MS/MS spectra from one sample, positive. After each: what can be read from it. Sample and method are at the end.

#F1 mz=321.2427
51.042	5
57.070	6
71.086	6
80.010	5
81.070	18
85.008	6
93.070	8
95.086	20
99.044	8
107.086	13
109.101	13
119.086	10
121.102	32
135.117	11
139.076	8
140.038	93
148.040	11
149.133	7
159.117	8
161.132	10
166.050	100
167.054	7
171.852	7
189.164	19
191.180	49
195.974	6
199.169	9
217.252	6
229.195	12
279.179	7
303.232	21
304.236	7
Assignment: Likely formula C20H32O3 ([M+H]+, ion C20H33O3+). It comes off at 4.6 min.
Fragment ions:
  57.070 = C4H9+
  71.086 = C5H11+
  81.070 = C6H9+
  93.070 = C7H9+
  95.086 = C7H11+
  99.044 = C5H7O2+
  107.086 = C8H11+
  109.101 = C8H13+
  119.086 = C9H11+
  121.102 = C9H13+
  135.117 = C10H15+ (loss of C10H18O3)
  139.076 = C8H11O2+ (loss of C12H22O)
  149.133 = C11H17+ (loss of C9H16O3)
  159.117 = C12H15+ (loss of C8H18O3)
  161.132 = C12H17+ (loss of C8H16O3)
  189.164 = C14H21+ (loss of C6H12O3)
  191.180 = C14H23+ (loss of C6H10O3)
  199.169 = C12H23O2+ (loss of C8H10O)
  229.195 = C17H25+ (loss of C3H8O3)
  303.232 = C20H31O2+ (loss of H2O)

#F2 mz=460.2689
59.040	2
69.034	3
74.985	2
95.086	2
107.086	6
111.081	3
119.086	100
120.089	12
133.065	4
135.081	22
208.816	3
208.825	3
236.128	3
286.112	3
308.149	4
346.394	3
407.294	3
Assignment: Ranked ion formulas (unconfirmed): C26H38NO6+ 0.50. Assuming C26H38NO6+: main product ions: 135.081 C9H11O+, 133.065 C9H9O+, 119.086 C9H11+, 107.086 C8H11+. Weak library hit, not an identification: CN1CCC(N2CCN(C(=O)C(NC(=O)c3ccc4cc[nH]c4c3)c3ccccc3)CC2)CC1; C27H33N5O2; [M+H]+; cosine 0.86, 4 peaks. It comes off at 4.6 min.

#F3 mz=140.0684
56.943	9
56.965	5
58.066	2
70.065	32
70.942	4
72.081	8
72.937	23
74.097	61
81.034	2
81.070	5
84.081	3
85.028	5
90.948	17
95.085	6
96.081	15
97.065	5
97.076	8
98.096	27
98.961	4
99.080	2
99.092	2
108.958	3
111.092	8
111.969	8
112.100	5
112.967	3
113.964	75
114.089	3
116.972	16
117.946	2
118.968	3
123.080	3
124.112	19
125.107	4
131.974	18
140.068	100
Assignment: Fragments with one fitting formula: 72.081 C4H10N+, 70.065 C4H8N+. Formula: undetermined. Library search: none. It comes off at 4.6 min.

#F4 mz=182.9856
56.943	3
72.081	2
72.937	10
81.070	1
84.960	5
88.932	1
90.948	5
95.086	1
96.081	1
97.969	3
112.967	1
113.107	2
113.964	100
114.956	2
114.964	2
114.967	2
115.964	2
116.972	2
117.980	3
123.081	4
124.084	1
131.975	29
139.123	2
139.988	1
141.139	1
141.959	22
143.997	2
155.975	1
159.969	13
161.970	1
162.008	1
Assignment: Reads as inorganic or metal-containing ion. It comes off at 4.7 min.

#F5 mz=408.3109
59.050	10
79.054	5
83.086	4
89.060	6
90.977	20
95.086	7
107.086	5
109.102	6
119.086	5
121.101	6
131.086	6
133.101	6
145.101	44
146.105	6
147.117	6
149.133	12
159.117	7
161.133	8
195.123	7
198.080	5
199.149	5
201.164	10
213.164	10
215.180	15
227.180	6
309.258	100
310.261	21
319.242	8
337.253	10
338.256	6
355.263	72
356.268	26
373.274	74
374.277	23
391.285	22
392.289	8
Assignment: [M+NH4]+ of C24H38O4; best candidate, uncertain: 12-Ketolithocholic acid, CC(CCC(=O)O)C1CCC2C3CCC4CC(O)CCC4(C)C3CC(=O)C12C. Likely class: Steroids and steroid derivatives. It comes off at 4.7 min.
Possible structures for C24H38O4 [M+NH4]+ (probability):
  12-Ketolithocholic acid, CC(CCC(=O)O)C1CCC2C3CCC4CC(O)CCC4(C)C3CC(=O)C12C 0.57
  7beta-Hydroxy-12-oxo-5beta-cholan-24-oic Acid, CC(CCC(=O)O)C1CCC2C3C(O)CC4CCCCC4(C)C3CC(=O)C12C 0.07
  3a,7k-chenodeoxy-cholic-acid, CC(CCC(=O)O)C1CCC2C3C(=O)CC4CC(O)CCC4(C)C3CCC12C 0.06
  other 0.30
Fragment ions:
  59.050 = C3H7O+
  79.054 = C6H7+
  83.086 = C6H11+
  95.086 = C7H11+
  107.086 = C8H11+
  109.102 = C8H13+
  119.086 = C9H11+
  121.101 = C9H13+
  131.086 = C10H11+
  133.101 = C10H13+
  145.101 = C11H13+
  147.117 = C11H15+
  149.133 = C11H17+
  159.117 = C12H15+
  161.133 = C12H17+
  199.149 = C15H19+
  201.164 = C15H21+
  213.164 = C16H21+ (loss of C8H21NO4)
  215.180 = C16H23+ (loss of C8H19NO4)
  309.258 = C23H33+ (loss of CH9NO4)
  319.242 = C24H31+ (loss of H11NO4)
  337.253 = C24H33O+ (loss of H9NO3)
  355.263 = C24H35O2+ (loss of 2 H2O + NH3)
  373.274 = C24H37O3+ (loss of H2O + NH3)
  391.285 = C24H39O4+ (loss of NH3)

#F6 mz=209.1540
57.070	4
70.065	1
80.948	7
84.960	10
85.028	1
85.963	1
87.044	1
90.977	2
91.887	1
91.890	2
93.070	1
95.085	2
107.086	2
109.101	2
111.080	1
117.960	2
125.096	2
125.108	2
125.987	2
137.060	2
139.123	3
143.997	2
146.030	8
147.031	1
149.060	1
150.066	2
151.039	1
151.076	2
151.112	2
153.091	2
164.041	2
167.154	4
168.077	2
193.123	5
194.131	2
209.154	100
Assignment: Neutral losses: C4H8 to 153.091. Fragments with one fitting formula: 167.154 C10H19N2+, 153.091 C9H13O2+, 151.112 C10H15O+, 151.076 C9H11O2+, 139.123 C8H15N2+, 137.060 C8H9O2+, 125.096 C8H13O+, 111.080 C7H11O+, 109.101 C8H13+, 107.086 C8H11+, 95.085 C7H11+, 93.070 C7H9+, 87.044 C4H7O2+, 85.028 C4H5O2+, 57.070 C4H9+. Formula: undetermined. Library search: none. It comes off at 4.7 min.

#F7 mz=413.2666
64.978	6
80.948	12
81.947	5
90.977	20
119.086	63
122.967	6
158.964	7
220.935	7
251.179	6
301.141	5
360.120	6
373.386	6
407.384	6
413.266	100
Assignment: [M+Na]+ of C24H38O4; a weak lead is 7alpha-hydroxy-3-oxo-5beta-cholan-24-oate, CC(CCC(=O)O)C1CCC2C3C(O)CC4CC(=O)CCC4(C)C3CCC12C or something close to it. A better scan would help confirm this. It comes off at 4.7 min.
Possible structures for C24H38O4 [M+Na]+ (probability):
  7alpha-hydroxy-3-oxo-5beta-cholan-24-oate, CC(CCC(=O)O)C1CCC2C3C(O)CC4CC(=O)CCC4(C)C3CCC12C 0.19
  CC(CCC(=O)O)C1CCC2C3CC(=O)C4CC(O)CCC4(C)C3CCC12C 0.12
  Apocholic acid, CC(CCC(=O)O)C1CCC2=C3CCC4CC(O)CCC4(C)C3CC(O)C21C 0.10
  3beta-Hydroxy-11-oxo-5beta-cholan-24-oic Acid, CC(CCC(=O)O)C1CCC2C3CCC4CC(O)CCC4(C)C3C(=O)CC12C 0.05
  other 0.54
Fragment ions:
  119.086 = C9H11+
  301.141 = C16H22NaO4+ (loss of C8H16)
  413.266 = precursor

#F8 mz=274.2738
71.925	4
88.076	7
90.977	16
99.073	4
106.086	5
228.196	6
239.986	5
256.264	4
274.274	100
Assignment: Ion formula probably C16H36NO2+. It comes off at 4.7 min.

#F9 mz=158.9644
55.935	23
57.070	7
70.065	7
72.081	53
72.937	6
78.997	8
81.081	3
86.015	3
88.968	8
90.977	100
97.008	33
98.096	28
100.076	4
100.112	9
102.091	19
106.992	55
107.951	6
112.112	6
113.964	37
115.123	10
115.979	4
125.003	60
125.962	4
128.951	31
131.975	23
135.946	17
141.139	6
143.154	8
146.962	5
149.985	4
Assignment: Formula: undetermined. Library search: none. It comes off at 4.7 min.

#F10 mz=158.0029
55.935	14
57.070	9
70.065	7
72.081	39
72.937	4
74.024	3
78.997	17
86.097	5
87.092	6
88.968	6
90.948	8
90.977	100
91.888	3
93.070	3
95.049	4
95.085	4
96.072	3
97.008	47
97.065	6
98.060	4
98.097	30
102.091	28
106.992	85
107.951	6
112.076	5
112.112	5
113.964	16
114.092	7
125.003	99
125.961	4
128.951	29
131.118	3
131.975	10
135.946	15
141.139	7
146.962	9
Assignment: Formula: undetermined. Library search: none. It comes off at 4.7 min.

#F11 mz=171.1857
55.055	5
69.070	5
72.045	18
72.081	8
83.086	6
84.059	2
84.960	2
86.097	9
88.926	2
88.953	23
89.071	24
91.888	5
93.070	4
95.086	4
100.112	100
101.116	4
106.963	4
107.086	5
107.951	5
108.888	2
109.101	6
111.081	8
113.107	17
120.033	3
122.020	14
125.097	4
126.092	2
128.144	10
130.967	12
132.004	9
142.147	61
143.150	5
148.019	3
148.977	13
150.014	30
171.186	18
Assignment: Likely formula C10H22N2 ([M+H]+, ion C10H23N2+). It comes off at 4.7 min.
Fragment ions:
  55.055 = C4H7+ (loss of C6H16N2)
  69.070 = C5H9+ (loss of C5H14N2)
  72.081 = C4H10N+ (loss of C6H13N)
  83.086 = C6H11+ (loss of C4H12N2)
  86.097 = C5H12N+ (loss of C5H11N)
  93.070 = C7H9+ (loss of C3H14N2)
  100.112 = C6H14N+ (loss of C4H9N)
  113.107 = C6H13N2+ (loss of C4H10)
  128.144 = C8H18N+ (loss of C2H5N)
  171.186 = precursor

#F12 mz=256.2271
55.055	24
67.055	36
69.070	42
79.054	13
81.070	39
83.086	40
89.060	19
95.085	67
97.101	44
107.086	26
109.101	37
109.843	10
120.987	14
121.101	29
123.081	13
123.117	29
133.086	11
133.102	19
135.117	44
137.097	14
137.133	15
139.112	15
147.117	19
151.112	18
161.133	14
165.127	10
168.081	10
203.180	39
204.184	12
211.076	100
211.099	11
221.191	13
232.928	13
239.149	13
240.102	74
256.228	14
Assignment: Likely formula C15H26O2 ([M+NH4]+, ion C15H30NO2+). It comes off at 4.7 min.
Fragment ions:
  55.055 = C4H7+
  67.055 = C5H7+ (loss of C10H23NO2)
  69.070 = C5H9+ (loss of C10H21NO2)
  79.054 = C6H7+ (loss of C9H23NO2)
  81.070 = C6H9+ (loss of C9H21NO2)
  83.086 = C6H11+ (loss of C9H19NO2)
  95.085 = C7H11+ (loss of C8H19NO2)
  97.101 = C7H13+ (loss of C8H17NO2)
  107.086 = C8H11+ (loss of C7H19NO2)
  109.101 = C8H13+ (loss of C7H17NO2)
  121.101 = C9H13+ (loss of C6H17NO2)
  123.081 = C8H11O+ (loss of C7H19NO)
  123.117 = C9H15+ (loss of C6H15NO2)
  133.102 = C10H13+ (loss of C5H17NO2)
  135.117 = C10H15+ (loss of C5H15NO2)
  137.097 = C9H13O+ (loss of C6H17NO)
  137.133 = C10H17+ (loss of C5H13NO2)
  139.112 = C9H15O+ (loss of C6H15NO)
  161.133 = C12H17+ (loss of C3H13NO2)
  203.180 = C15H23+ (loss of 2 H2O + NH3)
  221.191 = C15H25O+ (loss of H2O + NH3)
  256.228 = precursor

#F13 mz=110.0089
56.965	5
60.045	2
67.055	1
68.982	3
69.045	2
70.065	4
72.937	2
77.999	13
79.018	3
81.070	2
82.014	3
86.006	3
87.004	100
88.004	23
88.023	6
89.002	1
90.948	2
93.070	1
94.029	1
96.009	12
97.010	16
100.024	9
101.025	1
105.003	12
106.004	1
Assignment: Probably not a sample metabolite as such: magnesium adduct ion, MgC3H4NO2+. It comes off at 4.7 min.

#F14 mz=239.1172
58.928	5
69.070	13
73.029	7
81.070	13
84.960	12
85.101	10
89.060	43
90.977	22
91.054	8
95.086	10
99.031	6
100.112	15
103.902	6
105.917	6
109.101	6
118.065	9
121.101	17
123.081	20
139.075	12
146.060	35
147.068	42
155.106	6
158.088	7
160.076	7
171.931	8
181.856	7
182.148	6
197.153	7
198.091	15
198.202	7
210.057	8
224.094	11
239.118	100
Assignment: Ion formula probably C15H15N2O+. A better scan would help confirm this. It comes off at 4.7 min.

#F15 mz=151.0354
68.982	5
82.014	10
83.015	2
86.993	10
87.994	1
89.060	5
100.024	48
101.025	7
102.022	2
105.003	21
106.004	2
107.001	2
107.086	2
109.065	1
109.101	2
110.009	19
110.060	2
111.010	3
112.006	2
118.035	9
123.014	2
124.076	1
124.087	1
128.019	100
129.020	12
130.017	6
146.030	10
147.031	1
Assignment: Probably not a sample metabolite as such: magnesium adduct ion, MgC5H7N2O2+. It comes off at 4.8 min.

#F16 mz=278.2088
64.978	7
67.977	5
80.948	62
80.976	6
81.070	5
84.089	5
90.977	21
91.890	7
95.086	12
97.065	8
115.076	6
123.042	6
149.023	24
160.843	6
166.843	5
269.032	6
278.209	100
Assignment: The ion is C15H29NNaO2+. Another ion of the same compound would help confirm this. It comes off at 4.8 min.
